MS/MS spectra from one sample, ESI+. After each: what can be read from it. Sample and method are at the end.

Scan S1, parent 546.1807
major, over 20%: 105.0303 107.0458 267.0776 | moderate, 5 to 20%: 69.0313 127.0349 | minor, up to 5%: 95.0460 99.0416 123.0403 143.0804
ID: Not annotated. Retention time: 5.5 min.

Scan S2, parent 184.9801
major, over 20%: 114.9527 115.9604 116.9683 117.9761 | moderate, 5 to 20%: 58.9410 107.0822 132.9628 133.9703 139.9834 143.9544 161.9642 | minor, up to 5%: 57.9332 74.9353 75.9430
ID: Reads as inorganic or metal-containing ion. Retention time: 5.4 min.

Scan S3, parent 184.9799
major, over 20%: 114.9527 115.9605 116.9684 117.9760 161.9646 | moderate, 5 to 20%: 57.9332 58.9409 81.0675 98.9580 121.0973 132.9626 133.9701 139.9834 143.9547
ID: Reads as inorganic or metal-containing ion. Retention time: 5.6 min.

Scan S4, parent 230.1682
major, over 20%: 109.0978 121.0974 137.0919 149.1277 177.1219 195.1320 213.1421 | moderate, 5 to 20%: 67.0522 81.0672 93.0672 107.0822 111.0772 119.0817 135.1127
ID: Neutral losses: NH3 to 213.1421, H2O + NH3 to 195.1320. Retention time: 5.5 min.

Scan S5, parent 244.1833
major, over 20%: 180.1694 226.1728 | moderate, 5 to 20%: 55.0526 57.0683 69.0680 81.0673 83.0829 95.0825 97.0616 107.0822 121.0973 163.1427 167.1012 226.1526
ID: Neutral losses: H2O to 226.1728. Retention time: 5.6 min.

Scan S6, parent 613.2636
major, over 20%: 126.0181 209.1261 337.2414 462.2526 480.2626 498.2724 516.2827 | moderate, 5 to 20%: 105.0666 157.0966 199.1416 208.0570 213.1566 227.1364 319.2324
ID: Fragments with one fitting formula: 126.0181 C5H4NO3+. Retention time: 5.4 min.

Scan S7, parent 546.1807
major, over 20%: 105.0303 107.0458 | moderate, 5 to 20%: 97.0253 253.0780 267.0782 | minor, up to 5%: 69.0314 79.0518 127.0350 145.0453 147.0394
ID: Unknown. Retention time: 5.4 min.

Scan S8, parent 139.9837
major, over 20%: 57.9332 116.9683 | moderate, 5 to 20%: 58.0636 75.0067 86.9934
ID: Reads as inorganic or metal-containing ion. Retention time: 5.5 min.

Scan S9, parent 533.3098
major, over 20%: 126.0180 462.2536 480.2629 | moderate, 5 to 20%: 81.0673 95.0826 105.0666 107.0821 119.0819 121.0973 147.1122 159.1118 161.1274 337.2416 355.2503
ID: Fragments with one fitting formula: 147.1122 C6H15N2O2+, 126.0180 C5H4NO3+, 121.0973 C4H13N2O2+, 119.0819 C4H11N2O2+. Retention time: 5.4 min.

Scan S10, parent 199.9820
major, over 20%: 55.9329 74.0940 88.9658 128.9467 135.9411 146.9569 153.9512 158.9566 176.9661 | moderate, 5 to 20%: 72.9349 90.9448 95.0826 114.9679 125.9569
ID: Reads as inorganic or metal-containing ion. Retention time: 5.4 min.

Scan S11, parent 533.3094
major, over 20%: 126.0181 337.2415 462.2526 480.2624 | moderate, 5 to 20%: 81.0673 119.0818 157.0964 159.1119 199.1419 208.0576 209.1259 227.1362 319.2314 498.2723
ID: Tentative formulas, best first: C26H41N6O6+ (93% of fragment height). Neutral losses: H2O + NH3 to 498.2723. Fragments with one fitting formula: 126.0181 C5H4NO3+, 119.0818 C4H11N2O2+. Retention time: 5.5 min.

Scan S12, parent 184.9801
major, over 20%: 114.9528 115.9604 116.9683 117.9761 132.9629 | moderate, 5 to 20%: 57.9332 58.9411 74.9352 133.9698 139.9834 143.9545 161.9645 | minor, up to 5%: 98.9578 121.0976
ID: Reads as inorganic or metal-containing ion. Retention time: 5.5 min.

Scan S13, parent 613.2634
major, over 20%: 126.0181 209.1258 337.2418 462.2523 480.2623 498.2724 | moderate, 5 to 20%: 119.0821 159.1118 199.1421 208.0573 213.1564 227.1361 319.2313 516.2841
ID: Fragments with one fitting formula: 126.0181 C5H4NO3+. Retention time: 5.5 min.

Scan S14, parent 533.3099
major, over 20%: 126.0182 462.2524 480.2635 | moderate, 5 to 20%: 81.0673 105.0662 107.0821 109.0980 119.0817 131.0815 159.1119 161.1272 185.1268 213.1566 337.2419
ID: Fragments with one fitting formula: 131.0815 C5H11N2O2+, 126.0182 C5H4NO3+, 119.0817 C4H11N2O2+, 105.0662 C3H9N2O2+. Retention time: 5.5 min.

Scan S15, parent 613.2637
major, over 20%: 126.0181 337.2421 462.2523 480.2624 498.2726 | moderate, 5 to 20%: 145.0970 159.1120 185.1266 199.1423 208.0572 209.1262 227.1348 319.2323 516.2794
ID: Fragments with one fitting formula: 145.0970 C6H13N2O2+, 126.0181 C5H4NO3+. Retention time: 5.6 min.

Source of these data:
Species: Mus musculus
Mass spectrometer: Q Exactive
Project: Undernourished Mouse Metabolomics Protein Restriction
